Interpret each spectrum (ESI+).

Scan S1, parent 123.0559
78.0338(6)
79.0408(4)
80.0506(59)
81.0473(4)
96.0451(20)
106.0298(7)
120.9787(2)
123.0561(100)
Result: Likely Nicotinamide, NC(=O)c1cccnc1 (C6H6N2O, [M+H]+). Elutes at 1.6 min.
Annotated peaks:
  m/z 78.0338 C5H4N+ (CH3NO lost)
  m/z 80.0506 C5H6N+ (HNCO lost)
  m/z 96.0451 C5H6NO+ (HCN lost)
  m/z 106.0298 C6H4NO+ (NH3 lost)
  m/z 123.0561 C6H7N2O+ (precursor)
Possible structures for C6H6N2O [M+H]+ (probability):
  Nicotinamide, NC(=O)c1cccnc1 0.89
  not listed 0.11

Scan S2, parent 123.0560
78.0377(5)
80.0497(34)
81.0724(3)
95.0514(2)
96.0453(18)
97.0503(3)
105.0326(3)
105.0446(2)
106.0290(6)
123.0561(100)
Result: Likely Nicotinamide, NC(=O)c1cccnc1 (C6H6N2O, [M+H]+). Elutes at 1.6 min.
Annotated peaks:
  m/z 80.0497 C5H6N+ (HNCO lost)
  m/z 96.0453 C5H6NO+ (HCN lost)
  m/z 105.0446 C6H5N2+ (H2O lost)
  m/z 106.0290 C6H4NO+ (NH3 lost)
  m/z 123.0561 C6H7N2O+ (precursor)
Possible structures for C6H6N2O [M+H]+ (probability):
  Nicotinamide, NC(=O)c1cccnc1 0.89
  not listed 0.11

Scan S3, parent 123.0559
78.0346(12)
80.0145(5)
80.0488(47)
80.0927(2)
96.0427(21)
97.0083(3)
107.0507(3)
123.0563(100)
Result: Likely Nicotinamide, NC(=O)c1cccnc1 (C6H6N2O, [M+H]+). Likely class: Pyridines and derivatives. Elutes at 1.6 min.
Annotated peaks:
  m/z 78.0346 C5H4N+ (CH3NO lost)
  m/z 80.0145 C4H2NO+ (C2H5N lost)
  m/z 80.0488 C5H6N+ (HNCO lost)
  m/z 123.0563 C6H7N2O+ (precursor)
Possible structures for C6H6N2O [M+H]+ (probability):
  Nicotinamide, NC(=O)c1cccnc1 0.88
  not listed 0.12

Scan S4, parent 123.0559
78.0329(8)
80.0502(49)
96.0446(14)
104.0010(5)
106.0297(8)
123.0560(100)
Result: Likely Nicotinamide, NC(=O)c1cccnc1 (C6H6N2O, [M+H]+). Likely class: Pyridines and derivatives. This scan alone may not settle the call. Elutes at 1.6 min.
Annotated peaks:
  m/z 78.0329 C5H4N+ (CH3NO lost)
  m/z 80.0502 C5H6N+ (HNCO lost)
  m/z 96.0446 C5H6NO+ (HCN lost)
  m/z 106.0297 C6H4NO+ (NH3 lost)
  m/z 123.0560 C6H7N2O+ (precursor)
Possible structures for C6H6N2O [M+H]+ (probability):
  Nicotinamide, NC(=O)c1cccnc1 0.80
  not listed 0.20

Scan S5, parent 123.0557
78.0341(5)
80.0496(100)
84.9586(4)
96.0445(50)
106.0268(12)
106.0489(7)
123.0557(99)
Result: Likely Nicotinamide, NC(=O)c1cccnc1 (C6H6N2O, [M+H]+). Likely class: Pyridines and derivatives. Elutes at 1.6 min.
Annotated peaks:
  m/z 78.0341 C5H4N+ (CH3NO lost)
  m/z 80.0496 C5H6N+ (HNCO lost)
  m/z 96.0445 C5H6NO+ (HCN lost)
  m/z 123.0557 C6H7N2O+ (precursor)
Possible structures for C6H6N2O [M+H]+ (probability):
  Nicotinamide, NC(=O)c1cccnc1 0.89
  not listed 0.11

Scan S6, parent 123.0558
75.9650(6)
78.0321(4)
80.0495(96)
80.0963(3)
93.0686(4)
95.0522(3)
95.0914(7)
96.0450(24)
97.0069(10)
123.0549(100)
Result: Likely Nicotinamide, NC(=O)c1cccnc1 (C6H6N2O, [M+H]+). Likely class: Pyridines and derivatives. This scan alone may not settle the call. Elutes at 1.6 min.
Annotated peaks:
  m/z 80.0495 C5H6N+ (HNCO lost)
  m/z 96.0450 C5H6NO+ (HCN lost)
  m/z 123.0549 C6H7N2O+ (precursor)
Possible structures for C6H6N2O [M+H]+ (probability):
  Nicotinamide, NC(=O)c1cccnc1 0.85
  not listed 0.15

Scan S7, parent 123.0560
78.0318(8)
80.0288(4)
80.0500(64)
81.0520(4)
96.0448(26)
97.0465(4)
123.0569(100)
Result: Likely Nicotinamide, NC(=O)c1cccnc1 (C6H6N2O, [M+H]+). Elutes at 1.6 min.
Annotated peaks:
  m/z 80.0500 C5H6N+ (HNCO lost)
  m/z 96.0448 C5H6NO+ (HCN lost)
  m/z 123.0569 C6H7N2O+ (precursor)
Possible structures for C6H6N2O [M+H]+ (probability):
  Nicotinamide, NC(=O)c1cccnc1 0.90
  not listed 0.10

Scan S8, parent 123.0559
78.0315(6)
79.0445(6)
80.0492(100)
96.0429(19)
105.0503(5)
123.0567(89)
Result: Likely Nicotinamide, NC(=O)c1cccnc1 (C6H6N2O, [M+H]+). This scan alone may not settle the call. Elutes at 1.7 min.
Annotated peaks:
  m/z 80.0492 C5H6N+ (HNCO lost)
  m/z 123.0567 C6H7N2O+ (precursor)
Possible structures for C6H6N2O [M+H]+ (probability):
  Nicotinamide, NC(=O)c1cccnc1 0.86
  not listed 0.14

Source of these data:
Species: Mus musculus
MS platform: maXis
Run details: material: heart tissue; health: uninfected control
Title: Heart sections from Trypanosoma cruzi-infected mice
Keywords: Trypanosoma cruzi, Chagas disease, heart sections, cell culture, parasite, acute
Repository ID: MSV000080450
